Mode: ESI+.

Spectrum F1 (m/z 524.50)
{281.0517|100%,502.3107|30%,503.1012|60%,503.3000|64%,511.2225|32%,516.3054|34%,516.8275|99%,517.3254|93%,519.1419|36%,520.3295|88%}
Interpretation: Reads as siloxane background ion. A better scan would help confirm this. Retention 8.5 min.

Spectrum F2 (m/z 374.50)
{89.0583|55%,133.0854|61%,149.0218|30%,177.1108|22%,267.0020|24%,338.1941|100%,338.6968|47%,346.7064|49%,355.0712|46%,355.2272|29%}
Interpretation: Reads as siloxane background ion. A better scan would help confirm this. Retention 8.5 min.

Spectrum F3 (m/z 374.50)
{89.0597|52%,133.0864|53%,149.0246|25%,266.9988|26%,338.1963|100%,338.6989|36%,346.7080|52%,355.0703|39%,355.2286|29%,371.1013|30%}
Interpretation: Reads as siloxane background ion. A better scan would help confirm this. Retention 8.5 min.

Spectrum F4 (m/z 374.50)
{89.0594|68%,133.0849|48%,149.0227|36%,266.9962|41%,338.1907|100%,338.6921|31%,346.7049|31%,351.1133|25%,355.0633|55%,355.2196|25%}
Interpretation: Reads as siloxane background ion. A better scan would help confirm this. Retention 8.6 min.

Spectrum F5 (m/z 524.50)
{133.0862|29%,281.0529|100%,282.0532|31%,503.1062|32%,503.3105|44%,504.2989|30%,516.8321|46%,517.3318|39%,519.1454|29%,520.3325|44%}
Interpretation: Reads as siloxane background ion. A better scan would help confirm this. Retention 8.5 min.

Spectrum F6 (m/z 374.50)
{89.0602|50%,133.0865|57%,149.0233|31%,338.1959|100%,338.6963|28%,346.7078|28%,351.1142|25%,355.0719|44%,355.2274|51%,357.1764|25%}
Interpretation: Reads as siloxane background ion. A better scan would help confirm this. Retention 8.5 min.

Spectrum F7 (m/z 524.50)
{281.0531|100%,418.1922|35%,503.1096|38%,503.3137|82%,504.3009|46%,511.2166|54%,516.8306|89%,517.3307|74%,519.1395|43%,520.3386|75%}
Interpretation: Reads as siloxane background ion. A better scan would help confirm this. Retention 8.5 min.

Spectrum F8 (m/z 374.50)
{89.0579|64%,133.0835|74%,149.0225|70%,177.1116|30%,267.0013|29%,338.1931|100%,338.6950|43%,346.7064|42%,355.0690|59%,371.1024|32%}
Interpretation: Reads as siloxane background ion. A better scan would help confirm this. Retention 8.5 min.

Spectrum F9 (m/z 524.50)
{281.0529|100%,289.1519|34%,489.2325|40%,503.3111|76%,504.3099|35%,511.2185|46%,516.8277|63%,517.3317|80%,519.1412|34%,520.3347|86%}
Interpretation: Reads as siloxane background ion. A better scan would help confirm this. Retention 8.6 min.

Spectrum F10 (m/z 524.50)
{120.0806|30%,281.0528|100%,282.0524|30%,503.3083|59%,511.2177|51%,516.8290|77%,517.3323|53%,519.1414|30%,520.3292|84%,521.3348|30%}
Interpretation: Reads as siloxane background ion. A better scan would help confirm this. Retention 8.5 min.

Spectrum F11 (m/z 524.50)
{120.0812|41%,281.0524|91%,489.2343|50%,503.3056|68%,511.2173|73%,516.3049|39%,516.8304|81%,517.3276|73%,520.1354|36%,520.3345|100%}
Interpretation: Reads as siloxane background ion. A better scan would help confirm this. Retention 8.5 min.

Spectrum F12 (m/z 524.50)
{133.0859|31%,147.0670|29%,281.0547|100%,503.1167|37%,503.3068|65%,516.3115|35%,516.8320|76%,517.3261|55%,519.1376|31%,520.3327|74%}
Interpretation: Reads as siloxane background ion. A better scan would help confirm this. Retention 8.5 min.

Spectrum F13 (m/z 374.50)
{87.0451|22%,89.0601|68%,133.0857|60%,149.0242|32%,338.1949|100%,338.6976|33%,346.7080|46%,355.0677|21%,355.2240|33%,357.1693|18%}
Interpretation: Reads as siloxane background ion. A better scan would help confirm this. Retention 8.5 min.

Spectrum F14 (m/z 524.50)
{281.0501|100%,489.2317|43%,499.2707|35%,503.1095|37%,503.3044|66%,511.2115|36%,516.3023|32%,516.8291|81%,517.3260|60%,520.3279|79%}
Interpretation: Reads as siloxane background ion. A better scan would help confirm this. Retention 8.5 min.

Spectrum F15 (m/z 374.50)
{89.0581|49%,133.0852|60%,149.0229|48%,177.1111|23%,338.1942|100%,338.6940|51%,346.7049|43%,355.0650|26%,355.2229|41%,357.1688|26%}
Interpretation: Reads as siloxane background ion. A better scan would help confirm this. Retention 8.5 min.

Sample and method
Sample origin: Homo sapiens
Acquired on: TripleTOF 5600+
Study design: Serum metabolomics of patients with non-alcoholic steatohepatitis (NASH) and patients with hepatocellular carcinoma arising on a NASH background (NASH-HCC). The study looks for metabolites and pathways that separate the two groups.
Method: SWATH positive mode
Material: serum
Clinical group: NASH with hepatocellular carcinoma
Data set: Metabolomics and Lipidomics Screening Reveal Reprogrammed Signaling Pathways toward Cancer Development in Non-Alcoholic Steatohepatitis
